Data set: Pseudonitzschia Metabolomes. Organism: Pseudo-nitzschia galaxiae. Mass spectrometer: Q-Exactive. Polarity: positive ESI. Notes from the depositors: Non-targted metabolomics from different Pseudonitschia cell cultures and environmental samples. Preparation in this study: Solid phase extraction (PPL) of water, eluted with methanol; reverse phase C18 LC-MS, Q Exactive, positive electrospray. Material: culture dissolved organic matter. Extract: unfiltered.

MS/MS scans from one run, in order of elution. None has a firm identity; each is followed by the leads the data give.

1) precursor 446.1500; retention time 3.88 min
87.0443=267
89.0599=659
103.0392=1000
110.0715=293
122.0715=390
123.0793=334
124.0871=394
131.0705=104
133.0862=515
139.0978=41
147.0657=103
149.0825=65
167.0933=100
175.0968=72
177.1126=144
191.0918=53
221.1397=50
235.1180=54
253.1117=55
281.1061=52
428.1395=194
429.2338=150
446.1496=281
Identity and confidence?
Precursor loses H2O to 428.1395. Tentative formulas, best first: C20H24N5O5S+, score 0.50. Top candidate: [M+H]+ of C20H23N5O5S. Assuming C20H24N5O5S+: fragments: 428.1395 C20H22N5O4S+, 281.1061 C12H17N4O2S+, 191.0918 C8H15O5+, 175.0968 C8H15O4+, 167.0933 C7H11N4O+, 149.0825 C7H9N4+, 139.0978 C6H11N4+, 131.0705 C6H11O3+, 124.0871 C6H10N3+, 122.0715 C6H8N3+, 110.0715 C5H8N3+, 103.0392 C4H7O3+, 87.0443 C4H7O2+. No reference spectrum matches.

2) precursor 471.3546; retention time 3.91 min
87.0443=169 (C4H7O2+)
100.1123=219 (C6H14N+)
103.0394=92 (C4H7O3+)
108.0440=39 (C6H6NO+)
109.0648=48 (C7H9O+)
180.1662=50
182.1538=42 (C11H20NO+)
197.1310=47
204.7648=41
209.0958=49 (C15H13O+)
209.9324=40
210.1498=99 (C12H20NO2+)
254.0200=51
341.7507=43
409.2365=42
453.3457=63
471.3550=1000 (C24H47N4O5+ (precursor))
Identity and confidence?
Ion formula probably C24H47N4O5+. This scan alone may not settle the call. Confidence 0.74.
Ranked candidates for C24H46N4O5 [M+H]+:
  NCCCCCC(=O)NCCCCCC(=O)NCCCCCC(=O)NCCCCCC(=O)O 0.27
  NCCCCCCNC(=O)CCCCC(=O)NCCCCCCNC(=O)CCCCC(=O)O 0.08
  something else 0.65

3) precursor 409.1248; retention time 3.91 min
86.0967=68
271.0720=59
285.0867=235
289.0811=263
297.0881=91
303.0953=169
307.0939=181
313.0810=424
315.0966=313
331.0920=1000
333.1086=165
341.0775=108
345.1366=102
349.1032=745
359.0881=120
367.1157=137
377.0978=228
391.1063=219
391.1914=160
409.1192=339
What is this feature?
Precursor loses CH4O to 377.0978, C2H4O2 to 349.1032. Low-mass fragments fit 86.0967 C5H12N+. No confident formula. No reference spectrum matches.

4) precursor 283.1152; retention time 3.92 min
95.0858=16 (C7H11+)
105.0701=25 (C8H9+)
107.0856=27 (C8H11+)
109.0652=40 (C7H9O+)
109.1011=33 (C8H13+)
123.0804=29 (C8H11O+)
125.0212=35 (C4H6NaO3+)
125.0598=27 (C7H9O2+)
133.1009=16 (C10H13+)
135.0807=26 (C9H11O+)
139.0371=30 (C5H8NaO3+)
149.0966=32 (C10H13O+)
153.0534=31
155.0690=48 (C6H12NaO3+)
159.1170=27
163.0755=31 (C10H11O2+)
163.1123=31 (C11H15O+)
167.0701=16 (C9H11O3+)
177.0905=49 (C11H13O2+)
179.0700=17 (C10H11O3+)
181.0852=47 (C10H13O3+)
187.0758=16 (C12H11O2+)
191.1073=33 (C12H15O2+)
195.1003=78 (C9H16NaO3+)
205.0860=48 (C12H13O3+)
205.1231=16
209.0794=28 (C9H14NaO4+)
219.1015=46
223.0963=42 (C12H15O4+)
223.1339=28
237.1111=59
247.0974=28
251.0891=106 (C11H16NaO5+)
265.1029=57
265.1434=41
283.1155=1000 (C12H20NaO6+ (precursor))
What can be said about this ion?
Ion C12H20NaO6+, likely [M+Na]+ of C12H20O6; structure open. Confidence 0.71.

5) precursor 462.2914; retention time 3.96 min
86.0966=78
87.0442=1000 (C4H7O2+)
89.0598=390 (C4H9O2+)
95.0492=60 (C6H7O+)
103.0394=583 (C4H7O3+)
104.0423=89
105.0433=70
109.0649=60 (C7H9O+)
112.0759=58
113.0597=126 (C6H9O2+)
122.0712=100
131.0704=122 (C6H11O3+)
133.0861=272 (C6H13O3+)
147.0792=57
163.0964=74 (C7H15O4+)
175.0966=118 (C8H15O4+)
190.9198=51
202.2407=61
219.1233=81 (C10H19O5+)
295.2203=75
447.3468=126
Best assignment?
Ion C19H44NO11+, likely [M+NH4]+ of C19H40O11; structure open. Confidence 0.71.
Ranked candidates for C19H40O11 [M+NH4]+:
  COC(O)COCCOCCOCCOCCOCCOCCOCCOCCO 0.18
  OCCOCCOCCOCCOCCOCCOCCOCCOCCOCO 0.05
  something else 0.77

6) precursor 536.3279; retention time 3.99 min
87.0442=1000 (C4H7O2+)
89.0598=315 (C4H9O2+)
95.0492=43 (C6H7O+)
113.0598=215 (C6H9O2+)
131.0704=130 (C6H11O3+)
133.0860=191 (C6H13O3+)
157.0862=41 (C8H13O3+)
175.0966=46 (C8H15O4+)
177.1124=56 (C8H17O4+)
Which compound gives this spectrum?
Ion C22H50NO13+, likely [M+NH4]+ of C22H46O13; structure open. Confidence 0.84.

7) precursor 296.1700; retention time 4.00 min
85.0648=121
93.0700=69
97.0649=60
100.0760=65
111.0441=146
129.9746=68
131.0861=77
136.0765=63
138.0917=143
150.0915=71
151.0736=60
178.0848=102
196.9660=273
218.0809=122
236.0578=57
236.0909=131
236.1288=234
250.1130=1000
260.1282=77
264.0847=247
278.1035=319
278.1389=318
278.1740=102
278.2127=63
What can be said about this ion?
Low-mass fragments fit 150.0915 C9H12NO+, 138.0917 C8H12NO+, 131.0861 C10H11+, 100.0760 C5H10NO+, 97.0649 C6H9O+, 93.0700 C7H9+, 85.0648 C5H9O+. No confident formula. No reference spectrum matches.

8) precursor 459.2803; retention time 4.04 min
86.0967=47
87.0444=87 (C4H7O2+)
89.0598=1000 (C4H9O2+ from *CCOCCO)
133.0860=583 (C6H13O3+ from *CCOCCOCCO)
139.0154=84
177.1126=95 (C8H17O4+ from *CCOCCOCCOCCO)
201.0348=49
Annotation?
[M+H]+ of C20H42O11, probably decaethylene glycol, OCCOCCOCCOCCOCCOCCOCCOCCOCCOCCO. Likely class: Organooxygen compounds. Confidence 0.90.
Ranked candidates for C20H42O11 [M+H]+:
  decaethylene glycol, OCCOCCOCCOCCOCCOCCOCCOCCOCCOCCO 0.90
  something else 0.10

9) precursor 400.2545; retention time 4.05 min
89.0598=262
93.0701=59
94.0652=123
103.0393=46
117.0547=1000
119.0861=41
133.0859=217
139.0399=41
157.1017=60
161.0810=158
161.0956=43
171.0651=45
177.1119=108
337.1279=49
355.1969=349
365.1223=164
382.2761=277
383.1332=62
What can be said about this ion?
Precursor loses C2H7N to 355.1969. Low-mass fragments fit 161.0810 C7H13O4+, 157.1017 C12H13+, 133.0859 C6H13O3+, 117.0547 C5H9O3+, 94.0652 C6H8N+, 93.0701 C7H9+, 89.0598 C4H9O2+. Tentative formulas, best first: C17H38NO9+, score 0.44. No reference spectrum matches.

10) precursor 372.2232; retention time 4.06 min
89.0598=287 (C4H9O2+ from *CCOCCO)
100.1122=82
117.0547=1000 (C5H9O3+)
133.0861=216 (C6H13O3+ from *CCOCCOCCO)
161.0811=104 (C7H13O4+)
177.1126=64 (C8H17O4+ from *CCOCCOCCOCCO)
355.1969=103 (C15H31O9+)
Best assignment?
[M+NH4]+ of C15H30O9, probably COC(=O)COCCOCCOCCOCCOCCOCCO. Confidence 0.73.
Ranked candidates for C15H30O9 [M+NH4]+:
  COC(=O)COCCOCCOCCOCCOCCOCCO 0.73
  O=C(O)CCOCCOCCOCCOCCOCCOCCO 0.05
  something else 0.22

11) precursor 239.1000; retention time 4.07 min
133.0761=147 (C8H9N2+)
147.0553=61 (C8H7N2O+)
179.0818=163 (C9H11N2O2+)
193.0981=64 (C10H13N2O2+)
207.0767=1000 (C10H11N2O3+)
221.0925=767 (C11H13N2O3+)
239.1038=281 (C11H15N2O4+ (precursor))
What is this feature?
Ion C11H15N2O4+, likely [M+H]+ of C11H14N2O4; structure open. Confidence 0.80.

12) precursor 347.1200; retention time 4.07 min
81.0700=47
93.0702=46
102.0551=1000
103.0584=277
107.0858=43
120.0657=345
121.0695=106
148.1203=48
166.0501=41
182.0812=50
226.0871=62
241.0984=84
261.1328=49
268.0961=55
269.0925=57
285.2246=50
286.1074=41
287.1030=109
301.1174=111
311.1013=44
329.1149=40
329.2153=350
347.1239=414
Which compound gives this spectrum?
Low-mass fragments fit 120.0657 C4H10NO3+, 102.0551 C4H8NO2+. No confident formula. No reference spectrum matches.

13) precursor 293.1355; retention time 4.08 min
161.0577=111 (C8H10NaO2+)
163.0859=25
219.0996=305 (C11H16NaO3+)
229.1218=28
235.0944=528 (C11H16NaO4+)
248.1269=32
261.1241=108
275.1347=51
293.1347=1000 (C14H22NaO5+ (precursor))
Identity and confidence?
Ion formula probably C14H22NaO5+. This ion alone may not settle the call. Confidence 0.51.

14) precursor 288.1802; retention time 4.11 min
83.0496=169 (C5H7O+)
97.0649=407 (C6H9O+)
99.0444=167 (C5H7O2+)
107.0860=570 (C8H11+)
109.0646=849 (C7H9O+)
109.1014=201 (C8H13+)
110.0602=159 (C6H8NO+)
111.0444=140 (C6H7O2+)
111.0804=180 (C7H11O+)
113.0601=239 (C6H9O2+)
123.0805=464 (C8H11O+)
125.0957=182 (C8H13O+)
133.1008=146 (C10H13+)
135.0804=457 (C9H11O+)
137.0602=198 (C8H9O2+)
139.0747=163 (C8H11O2+)
149.0960=167 (C10H13O+)
151.0758=238 (C9H11O2+)
151.1112=190 (C10H15O+)
153.0915=151 (C9H13O2+)
155.1070=178 (C9H15O2+)
164.1075=165
167.0712=160
175.1115=143 (C12H15O+)
177.0906=149 (C11H13O2+)
179.1070=204 (C11H15O2+)
193.0862=165 (C11H13O3+)
195.1021=157 (C11H15O3+)
197.1170=430 (C11H17O3+)
214.1441=1000 (C11H20NO3+)
225.1109=179
253.1074=777
253.1434=212 (C14H21O4+)
256.1176=212
256.1659=427
271.1168=599
What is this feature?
Ion formula probably C14H26NO5+. Confidence 0.58.

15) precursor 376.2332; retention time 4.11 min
79.0546=179 (C6H7+)
81.0700=484 (C6H9+)
86.0966=190
91.0539=136 (C7H7+)
93.0700=179 (C7H9+)
95.0488=185 (C6H7O+)
95.0854=123 (C7H11+)
100.0755=108
101.0592=110 (C5H9O2+)
107.0859=208 (C8H11+)
109.0648=263 (C7H9O+)
112.0750=151
115.0387=137 (C5H7O3+)
115.0750=175 (C6H11O2+)
121.1015=131 (C9H13+)
123.1576=116
125.0961=177 (C8H13O+)
134.0603=134
139.0760=152 (C8H11O2+)
151.0751=277 (C9H11O2+)
154.0856=168 (C8H12NO2+)
167.0706=172 (C9H11O3+)
169.0863=1000 (C9H13O3+)
189.0904=172 (C12H13O2+)
200.7937=144
207.9476=133
313.1273=158
340.2490=157
341.1245=230
344.1173=173
What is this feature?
Ion formula probably C18H34NO7+. Confidence 0.67.
